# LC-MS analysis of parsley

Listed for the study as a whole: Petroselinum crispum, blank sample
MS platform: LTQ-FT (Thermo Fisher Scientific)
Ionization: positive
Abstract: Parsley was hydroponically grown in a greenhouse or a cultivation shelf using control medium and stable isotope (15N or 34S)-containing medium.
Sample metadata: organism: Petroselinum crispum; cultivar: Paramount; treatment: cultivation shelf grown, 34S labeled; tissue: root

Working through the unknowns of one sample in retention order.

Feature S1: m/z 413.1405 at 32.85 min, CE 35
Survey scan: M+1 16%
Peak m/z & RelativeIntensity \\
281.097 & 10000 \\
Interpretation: Tentatively N6-Threonylcarbamoyladenosine, CC(O)C(NC(=O)Nc1ncnc2c1ncn2C1OC(CO)C(O)C1O)C(=O)O (C15H20N6O8, [M+H]+). Estimated probability 0.65.
Candidates for C15H20N6O8 [M+H]+, with the chance of each: N6-Threonylcarbamoyladenosine, CC(O)C(NC(=O)Nc1ncnc2c1ncn2C1OC(CO)C(O)C1O)C(=O)O 0.65 | other 0.35
Assigned peaks: 281.097 = C9H17N2O8+ (loss of C6H4N4)

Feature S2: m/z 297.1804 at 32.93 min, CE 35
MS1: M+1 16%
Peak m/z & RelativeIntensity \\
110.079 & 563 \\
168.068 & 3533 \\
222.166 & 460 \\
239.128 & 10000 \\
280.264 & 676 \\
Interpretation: Formula candidates: C15H25N2O4+, score 0.42. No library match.

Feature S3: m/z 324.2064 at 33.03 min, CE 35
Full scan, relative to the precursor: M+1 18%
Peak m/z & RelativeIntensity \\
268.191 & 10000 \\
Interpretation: Ion formula probably C20H26N3O+. A better scan would help confirm this.

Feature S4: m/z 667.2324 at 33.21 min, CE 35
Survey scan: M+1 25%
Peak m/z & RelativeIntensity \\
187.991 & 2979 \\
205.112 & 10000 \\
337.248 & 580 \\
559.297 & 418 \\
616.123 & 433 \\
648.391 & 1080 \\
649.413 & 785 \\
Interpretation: Formula candidates: C26H43N4O12S2+, score 0.33. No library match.

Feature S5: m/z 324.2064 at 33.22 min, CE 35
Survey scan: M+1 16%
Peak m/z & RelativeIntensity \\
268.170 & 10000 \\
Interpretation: Ion formula probably C20H26N3O+. A better scan would help confirm this. Estimated probability 0.88.
Assigned peaks: 268.170 = C18H22NO+ (loss of C2H4N2)

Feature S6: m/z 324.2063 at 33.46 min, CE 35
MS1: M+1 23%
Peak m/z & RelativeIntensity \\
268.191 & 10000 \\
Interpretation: Ion formula probably C20H26N3O+. A better scan would help confirm this.

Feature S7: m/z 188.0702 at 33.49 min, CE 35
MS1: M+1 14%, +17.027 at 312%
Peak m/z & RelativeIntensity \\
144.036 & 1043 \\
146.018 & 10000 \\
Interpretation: [M+H]+ of C6H10ClN5, probably Deethylatrazine, CC(C)Nc1nc(N)nc(Cl)n1. Some main peaks are unassigned, so the spectrum may be mixed.

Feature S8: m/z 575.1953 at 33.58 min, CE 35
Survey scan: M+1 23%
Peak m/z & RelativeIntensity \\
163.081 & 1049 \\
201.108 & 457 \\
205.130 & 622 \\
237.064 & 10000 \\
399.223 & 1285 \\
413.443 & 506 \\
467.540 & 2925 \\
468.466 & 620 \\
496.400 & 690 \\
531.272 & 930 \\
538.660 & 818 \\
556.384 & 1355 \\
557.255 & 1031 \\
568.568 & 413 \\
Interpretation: Formula candidates: C33H30F3N2O2S+, score 0.14. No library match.

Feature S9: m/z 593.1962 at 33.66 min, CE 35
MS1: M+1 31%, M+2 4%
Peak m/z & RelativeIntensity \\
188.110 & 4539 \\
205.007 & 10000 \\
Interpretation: Formula candidates: C26H38N2NaO8S2+, score 0.12. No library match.

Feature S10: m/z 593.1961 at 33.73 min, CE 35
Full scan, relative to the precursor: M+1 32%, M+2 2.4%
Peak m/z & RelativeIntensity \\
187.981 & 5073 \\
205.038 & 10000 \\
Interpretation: No formula scored well. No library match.

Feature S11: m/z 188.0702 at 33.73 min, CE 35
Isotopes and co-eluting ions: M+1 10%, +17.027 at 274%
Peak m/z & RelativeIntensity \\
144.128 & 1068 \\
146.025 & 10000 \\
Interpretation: [M+H]+ of C6H10ClN5, probably Deethylatrazine, CC(C)Nc1nc(N)nc(Cl)n1. Some main peaks are unassigned, so the spectrum may be mixed.

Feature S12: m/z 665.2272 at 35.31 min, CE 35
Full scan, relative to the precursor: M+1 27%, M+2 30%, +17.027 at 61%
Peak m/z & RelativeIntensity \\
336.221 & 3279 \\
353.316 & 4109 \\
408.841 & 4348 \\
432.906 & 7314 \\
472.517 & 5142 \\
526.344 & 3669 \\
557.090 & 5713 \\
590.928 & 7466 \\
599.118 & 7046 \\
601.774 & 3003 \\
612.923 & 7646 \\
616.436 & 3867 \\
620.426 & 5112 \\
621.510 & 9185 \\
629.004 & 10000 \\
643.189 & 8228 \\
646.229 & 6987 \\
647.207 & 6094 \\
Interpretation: Ion formula probably C28H41O18+. A better scan would help confirm this. Some main peaks are unassigned, so the spectrum may be mixed.

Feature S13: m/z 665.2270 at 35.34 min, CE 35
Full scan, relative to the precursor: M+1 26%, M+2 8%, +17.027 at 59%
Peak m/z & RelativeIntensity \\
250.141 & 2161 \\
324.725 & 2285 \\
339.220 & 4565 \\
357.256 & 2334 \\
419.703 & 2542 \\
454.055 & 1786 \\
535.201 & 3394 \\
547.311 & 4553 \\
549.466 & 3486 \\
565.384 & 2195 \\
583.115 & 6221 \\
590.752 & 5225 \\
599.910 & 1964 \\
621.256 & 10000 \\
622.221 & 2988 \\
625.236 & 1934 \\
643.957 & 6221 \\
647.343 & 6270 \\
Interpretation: Ion formula probably C28H41O18+. A better scan would help confirm this. Some main peaks are unassigned, so the spectrum may be mixed.

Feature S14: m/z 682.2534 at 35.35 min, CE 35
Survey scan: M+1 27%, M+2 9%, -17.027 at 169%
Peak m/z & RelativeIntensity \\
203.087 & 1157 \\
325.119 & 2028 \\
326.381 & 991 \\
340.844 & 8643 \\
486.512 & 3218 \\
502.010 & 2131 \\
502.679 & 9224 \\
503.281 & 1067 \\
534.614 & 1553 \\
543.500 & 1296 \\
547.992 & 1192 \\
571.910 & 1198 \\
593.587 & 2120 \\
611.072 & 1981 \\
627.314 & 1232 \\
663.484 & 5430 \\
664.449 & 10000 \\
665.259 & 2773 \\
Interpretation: Ion formula probably C28H44NO18+. This ion alone may not settle the call. Some main peaks are unassigned, so the spectrum may be mixed.

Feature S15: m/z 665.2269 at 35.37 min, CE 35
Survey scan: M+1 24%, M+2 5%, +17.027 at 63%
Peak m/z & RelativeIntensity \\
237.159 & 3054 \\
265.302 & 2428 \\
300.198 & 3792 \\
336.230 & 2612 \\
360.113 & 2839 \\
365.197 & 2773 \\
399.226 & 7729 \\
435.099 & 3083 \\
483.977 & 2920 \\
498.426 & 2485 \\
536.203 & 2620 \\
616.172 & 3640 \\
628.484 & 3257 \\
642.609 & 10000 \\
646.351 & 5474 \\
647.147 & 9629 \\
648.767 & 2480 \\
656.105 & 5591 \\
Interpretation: Ion formula probably C28H41O18+. A better scan would help confirm this. Some main peaks are unassigned, so the spectrum may be mixed.

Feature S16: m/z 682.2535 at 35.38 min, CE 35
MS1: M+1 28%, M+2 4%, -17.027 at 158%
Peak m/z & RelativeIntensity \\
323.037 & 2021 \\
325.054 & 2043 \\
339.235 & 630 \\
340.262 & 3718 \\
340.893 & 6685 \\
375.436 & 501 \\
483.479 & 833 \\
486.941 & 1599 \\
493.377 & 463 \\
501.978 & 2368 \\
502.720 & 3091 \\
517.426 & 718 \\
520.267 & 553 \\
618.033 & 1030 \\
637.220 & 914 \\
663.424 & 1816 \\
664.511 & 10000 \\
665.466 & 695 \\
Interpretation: Ion formula probably C28H44NO18+. This ion alone may not settle the call. Some main peaks are unassigned, so the spectrum may be mixed.

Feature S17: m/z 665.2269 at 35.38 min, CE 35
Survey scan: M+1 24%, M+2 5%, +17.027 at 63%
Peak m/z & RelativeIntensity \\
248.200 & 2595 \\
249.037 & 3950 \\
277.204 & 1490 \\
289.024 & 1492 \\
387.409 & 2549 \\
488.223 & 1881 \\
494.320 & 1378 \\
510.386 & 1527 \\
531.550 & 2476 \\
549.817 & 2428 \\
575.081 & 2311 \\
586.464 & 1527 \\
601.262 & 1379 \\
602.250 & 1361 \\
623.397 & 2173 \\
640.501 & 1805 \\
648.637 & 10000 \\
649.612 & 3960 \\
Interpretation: Ion formula probably C28H41O18+. A better scan would help confirm this. Some main peaks are unassigned, so the spectrum may be mixed.

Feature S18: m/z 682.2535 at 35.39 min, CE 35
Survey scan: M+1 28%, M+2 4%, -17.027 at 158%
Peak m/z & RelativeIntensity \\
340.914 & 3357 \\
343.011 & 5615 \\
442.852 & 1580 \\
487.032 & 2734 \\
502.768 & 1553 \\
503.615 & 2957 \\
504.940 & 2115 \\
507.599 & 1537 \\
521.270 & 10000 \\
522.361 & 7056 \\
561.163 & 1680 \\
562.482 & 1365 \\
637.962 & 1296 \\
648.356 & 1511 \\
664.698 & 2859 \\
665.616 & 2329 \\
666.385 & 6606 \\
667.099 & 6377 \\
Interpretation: Ion formula probably C28H44NO18+. This ion alone may not settle the call. Some main peaks are unassigned, so the spectrum may be mixed.

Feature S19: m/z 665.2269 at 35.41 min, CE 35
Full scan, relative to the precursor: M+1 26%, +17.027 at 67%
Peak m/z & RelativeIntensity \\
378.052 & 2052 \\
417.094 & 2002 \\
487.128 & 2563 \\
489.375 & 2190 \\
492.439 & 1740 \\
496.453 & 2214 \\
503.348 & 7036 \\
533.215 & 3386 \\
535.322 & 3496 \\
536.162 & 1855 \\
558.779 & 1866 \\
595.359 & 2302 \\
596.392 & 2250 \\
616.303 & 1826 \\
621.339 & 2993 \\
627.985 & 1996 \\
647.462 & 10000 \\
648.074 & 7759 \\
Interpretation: Ion formula probably C28H41O18+. A better scan would help confirm this. Some main peaks are unassigned, so the spectrum may be mixed.

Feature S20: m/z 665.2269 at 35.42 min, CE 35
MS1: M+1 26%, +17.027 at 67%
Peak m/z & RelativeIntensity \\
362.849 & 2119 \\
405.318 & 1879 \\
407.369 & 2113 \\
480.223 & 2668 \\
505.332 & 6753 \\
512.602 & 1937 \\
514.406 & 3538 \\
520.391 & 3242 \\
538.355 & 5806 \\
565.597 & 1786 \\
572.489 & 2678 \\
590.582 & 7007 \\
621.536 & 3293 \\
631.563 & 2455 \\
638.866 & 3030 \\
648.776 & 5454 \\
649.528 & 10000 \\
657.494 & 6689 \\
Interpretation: Ion formula probably C28H41O18+. A better scan would help confirm this. Some main peaks are unassigned, so the spectrum may be mixed.

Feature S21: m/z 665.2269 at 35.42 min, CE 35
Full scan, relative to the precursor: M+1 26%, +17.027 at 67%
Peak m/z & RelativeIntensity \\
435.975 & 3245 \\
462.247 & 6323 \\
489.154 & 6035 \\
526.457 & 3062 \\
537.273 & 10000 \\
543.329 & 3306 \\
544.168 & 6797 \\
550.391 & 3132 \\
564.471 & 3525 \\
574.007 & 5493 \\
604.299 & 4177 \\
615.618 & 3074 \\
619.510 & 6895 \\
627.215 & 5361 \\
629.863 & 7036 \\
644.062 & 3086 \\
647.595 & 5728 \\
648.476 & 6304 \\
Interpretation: Ion formula probably C28H41O18+. A better scan would help confirm this. Some main peaks are unassigned, so the spectrum may be mixed.

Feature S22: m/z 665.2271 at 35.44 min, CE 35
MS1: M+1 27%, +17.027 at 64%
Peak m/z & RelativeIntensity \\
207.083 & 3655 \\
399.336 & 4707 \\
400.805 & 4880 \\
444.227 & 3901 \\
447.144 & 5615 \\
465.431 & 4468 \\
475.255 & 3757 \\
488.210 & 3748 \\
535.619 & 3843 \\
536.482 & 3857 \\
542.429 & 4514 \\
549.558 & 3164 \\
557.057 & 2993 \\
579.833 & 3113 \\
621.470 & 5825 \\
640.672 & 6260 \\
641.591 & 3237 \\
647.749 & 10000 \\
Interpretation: Ion formula probably C28H41O18+. A better scan would help confirm this. Some main peaks are unassigned, so the spectrum may be mixed.

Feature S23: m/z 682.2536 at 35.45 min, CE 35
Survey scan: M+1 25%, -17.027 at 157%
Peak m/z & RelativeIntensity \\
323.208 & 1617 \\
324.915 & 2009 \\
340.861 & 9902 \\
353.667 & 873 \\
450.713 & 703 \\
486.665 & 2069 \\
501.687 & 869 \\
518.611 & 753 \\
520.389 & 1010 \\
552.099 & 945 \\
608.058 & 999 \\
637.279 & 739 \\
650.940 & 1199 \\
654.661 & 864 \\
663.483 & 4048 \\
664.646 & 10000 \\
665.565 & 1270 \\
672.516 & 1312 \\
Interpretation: Ion formula probably C28H44NO18+. This ion alone may not settle the call. Some main peaks are unassigned, so the spectrum may be mixed.

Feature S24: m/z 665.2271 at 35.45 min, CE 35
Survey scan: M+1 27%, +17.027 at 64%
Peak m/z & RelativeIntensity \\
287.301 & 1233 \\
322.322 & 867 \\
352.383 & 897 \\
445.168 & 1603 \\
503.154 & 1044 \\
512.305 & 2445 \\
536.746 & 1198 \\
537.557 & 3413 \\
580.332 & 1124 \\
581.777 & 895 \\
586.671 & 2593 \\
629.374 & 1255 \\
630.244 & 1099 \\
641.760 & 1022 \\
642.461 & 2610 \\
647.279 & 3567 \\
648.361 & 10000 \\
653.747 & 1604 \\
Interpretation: Ion formula probably C28H41O18+. A better scan would help confirm this. Some main peaks are unassigned, so the spectrum may be mixed.

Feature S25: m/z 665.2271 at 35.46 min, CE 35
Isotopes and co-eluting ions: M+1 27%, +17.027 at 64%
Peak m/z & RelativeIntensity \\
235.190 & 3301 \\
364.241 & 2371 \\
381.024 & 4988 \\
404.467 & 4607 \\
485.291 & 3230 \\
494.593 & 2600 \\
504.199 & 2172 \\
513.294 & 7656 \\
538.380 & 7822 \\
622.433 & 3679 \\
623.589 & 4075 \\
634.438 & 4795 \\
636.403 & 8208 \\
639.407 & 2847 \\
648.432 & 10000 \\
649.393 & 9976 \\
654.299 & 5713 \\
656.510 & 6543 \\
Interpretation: Ion formula probably C28H41O18+. A better scan would help confirm this. Some main peaks are unassigned, so the spectrum may be mixed.
